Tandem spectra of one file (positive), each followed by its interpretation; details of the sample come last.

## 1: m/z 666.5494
40-100%: 145.1225 [C8H17O2+] | 10-40%: 89.9454,146.1239,215.1207,217.1799 [C12H25O3+],218.1803,226.0474,289.2358 [C16H33O4+],327.7689,471.4207,472.8505,505.4196,649.5173,650.5246 [C35H72NO9+ (CH4 lost)],653.5119,666.5563 [C36H76NO9+ precursor] | 0-10%: 133.0832,354.7363
-> Tentative composition C36H76NO9+. This scan alone may not settle the call. Estimated probability 0.82. tR 8.2 min.

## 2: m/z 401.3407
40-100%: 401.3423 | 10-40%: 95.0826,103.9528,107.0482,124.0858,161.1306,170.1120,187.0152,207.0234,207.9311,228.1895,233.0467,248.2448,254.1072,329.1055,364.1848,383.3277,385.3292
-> Tentative composition C27H45O2+. Some main peaks are unassigned, so the spectrum may be mixed. tR 8.4 min.

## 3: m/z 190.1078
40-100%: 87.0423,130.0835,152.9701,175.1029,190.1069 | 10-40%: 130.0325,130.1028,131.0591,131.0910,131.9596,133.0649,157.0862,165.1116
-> Tentative composition C8H16NO4+. This scan alone may not settle the call. Some main peaks are unassigned, so the spectrum may be mixed. tR 8.2 min.

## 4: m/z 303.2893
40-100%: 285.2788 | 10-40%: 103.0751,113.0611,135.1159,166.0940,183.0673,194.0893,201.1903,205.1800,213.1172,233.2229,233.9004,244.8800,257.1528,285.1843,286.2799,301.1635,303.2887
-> Tentative composition C18H39O3+. Another ion of the same compound would help confirm this. tR 8.5 min.

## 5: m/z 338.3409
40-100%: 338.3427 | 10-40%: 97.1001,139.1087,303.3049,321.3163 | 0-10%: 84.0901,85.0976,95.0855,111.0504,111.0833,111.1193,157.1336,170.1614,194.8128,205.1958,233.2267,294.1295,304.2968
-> Tentatively the lipid FA 22:1 amide (C22H43NO, [M+H]+). tR 8.6 min.

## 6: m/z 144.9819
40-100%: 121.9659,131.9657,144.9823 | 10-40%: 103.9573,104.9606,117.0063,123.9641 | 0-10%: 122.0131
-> Reads as inorganic or metal-containing ion. Estimated probability 0.80. tR 8.5 min.

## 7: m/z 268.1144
40-100%: 101.0594 [C5H9O2+],186.1108,187.1161,268.1161 [C11H19NNaO5+ precursor] | 10-40%: 85.0664,87.0470,97.1015 [C7H13+],140.0732,172.0971 [C8H14NO3+ (C3H5NaO2 lost)],173.1069,187.0561 [C6H12NaO5+ (C5H7N lost)],188.1179,208.0947 [C9H15NNaO3+ (C2H4O2 lost)],209.0019,209.1054,233.1106,249.1416,249.2326
-> Tentative composition C11H19NNaO5+. This scan alone may not settle the call. Estimated probability 0.74. tR 8.7 min.
Structure candidates for C11H19NO5 [M+Na]+, most likely first: CCC(=O)OCCN(CCOC(C)=O)C(C)=O (in silico) 0.07; 2-[formyl(2-propanoyloxyethyl)amino]ethyl propanoate, CCC(=O)OCCN(C=O)CCOC(=O)CC 0.06; something else 0.87

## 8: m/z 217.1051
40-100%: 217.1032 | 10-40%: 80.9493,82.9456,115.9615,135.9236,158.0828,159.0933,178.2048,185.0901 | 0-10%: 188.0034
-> Reads as inorganic or metal-containing ion. This scan alone may not settle the call. Estimated probability 0.76. tR 8.6 min.

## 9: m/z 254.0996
40-100%: 172.0960 [C8H14NO3+ (C2H3NaO2 lost)],254.1002 [C10H17NNaO5+ precursor] | 10-40%: 238.0778 | 0-10%: 78.9485,87.0431 [C4H7O2+],102.0644,138.9062,139.1195,173.1044,174.1073,174.1388,186.1088,194.0764,195.0819,212.1171,219.2079,232.0373,238.1269
-> Tentative composition C10H17NNaO5+. Estimated probability 0.57. tR 8.3 min.
Structure candidates for C10H17NO5 [M+Na]+, most likely first: 2-[acetyl(2-acetyloxyethyl)amino]ethyl acetate, CC(=O)OCCN(CCOC(C)=O)C(C)=O 0.38; something else 0.62

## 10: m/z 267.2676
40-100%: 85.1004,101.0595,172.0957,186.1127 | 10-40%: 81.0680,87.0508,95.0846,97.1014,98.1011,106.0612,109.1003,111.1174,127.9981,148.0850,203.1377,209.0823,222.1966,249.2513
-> C18H35O+; most likely C18H34O as [M+H]+. No structure assigned. Some main peaks are unassigned, so the spectrum may be mixed. tR 8.5 min.

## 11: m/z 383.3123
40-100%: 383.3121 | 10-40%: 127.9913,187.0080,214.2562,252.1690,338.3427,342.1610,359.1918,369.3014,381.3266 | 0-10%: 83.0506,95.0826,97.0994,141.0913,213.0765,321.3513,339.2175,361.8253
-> Tentative composition C21H44NaO4+. Another ion of the same compound would help confirm this. tR 8.0 min.

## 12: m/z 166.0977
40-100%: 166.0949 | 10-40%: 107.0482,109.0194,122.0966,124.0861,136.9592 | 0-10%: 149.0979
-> Precursor loses C2H2O to 124.0861. By mass alone: 122.0966 C8H12N+. Formula: undetermined. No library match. tR 8.4 min.

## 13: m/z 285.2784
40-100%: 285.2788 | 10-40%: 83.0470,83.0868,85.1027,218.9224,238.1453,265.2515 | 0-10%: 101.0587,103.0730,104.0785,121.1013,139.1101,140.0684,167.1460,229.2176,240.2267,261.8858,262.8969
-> Tentative composition C18H37O2+. tR 8.5 min.

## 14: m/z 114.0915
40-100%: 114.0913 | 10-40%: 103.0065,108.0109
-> Tentative composition C6H12NO+. This scan alone may not settle the call. tR 8.4 min.

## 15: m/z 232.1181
40-100%: 172.0959 [C8H14NO3+ (C2H4O2 lost)] | 10-40%: 156.9865,158.0794,172.1379,173.1068,174.0759 [C7H12NO4+ (C3H6O lost)],184.8819,191.1345,191.1647,207.8797 | 0-10%: 115.9647,172.9369,184.9738,214.1748
-> C10H18NO5+; most likely C10H17NO5 as [M+H]+. No structure assigned. This scan alone may not settle the call. Estimated probability 0.91. tR 8.5 min.
Structure candidates for C10H17NO5 [M+H]+, most likely first: 2-[acetyl(2-acetyloxyethyl)amino]ethyl acetate, CC(=O)OCCN(CCOC(C)=O)C(C)=O 0.46; something else 0.54

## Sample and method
Species: Homo sapiens
Mass spectrometer: maXis
Time: week 0
Method: C18 positive ESI, maXis Q-TOF
Material: skin swab, Face
Clinical group: healthy
Treatment: personal products before study
Project: BP-Microbiome Skin samples 12 volunteers
